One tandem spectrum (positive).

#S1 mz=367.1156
peaks = {367.1147: (100, "precursor"), 349.1983: 10, 307.1171: (5, "C16H19O6+ loss of C3HNa"), 305.2103: 4, 275.2002: 6, 255.0916: 5, 247.0873: 5, 229.0753: 11, 193.0842: (4, "C9H14NaO3+ loss of C10H6O3"), 189.1129: 4, 183.1023: (4, "C10H15O3+ loss of C9H5NaO3"), 165.0913: (5, "C10H13O2+"), 155.1076: (3, "C9H15O2+"), 149.0963: (3, "C10H13O+"), 143.0707: (4, "C7H11O3+"), 137.0958: (6, "C9H13O+"), 135.0803: (4, "C9H11O+"), 133.1015: (5, "C10H13+"), 127.1122: (6, "C8H15O+"), 125.0961: (4, "C8H13O+"), 123.0805: (5, "C8H11O+"), 123.0424: (6, "C5H8NaO2+"), 121.0649: (5, "C8H9O+"), 119.0858: (7, "C9H11+"), 109.1019: (6, "C8H13+"), 109.0649: (6, "C7H9O+"), 107.0857: (7, "C8H11+"), 105.0700: (5, "C8H9+"), 99.0443: (16, "C5H7O2+"), 95.0858: (9, "C7H11+"), 95.0494: (6, "C6H7O+"), 93.0700: (10, "C7H9+"), 81.0701: (5, "C6H9+"), 79.0545: (3, "C6H7+"), 71.0495: (6, "C4H7O+"), 69.0701: (3, "C5H9+")}
Annotation: Best ion formula, uncertain: C19H20NaO6+. A better scan would help confirm this. Estimated probability 0.74. Elutes at 247 s.

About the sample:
Sample origin: Homo sapiens
MS platform: Q Exactive
Time: day 32
Treatment: bacteriophage therapy with antibiotics
Extract: ethanol-water (9:1)
Clinical group: Staphylococcus aureus device infection
Method: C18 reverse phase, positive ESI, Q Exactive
Material: feces swab
Data set: Bacteriophage
Repository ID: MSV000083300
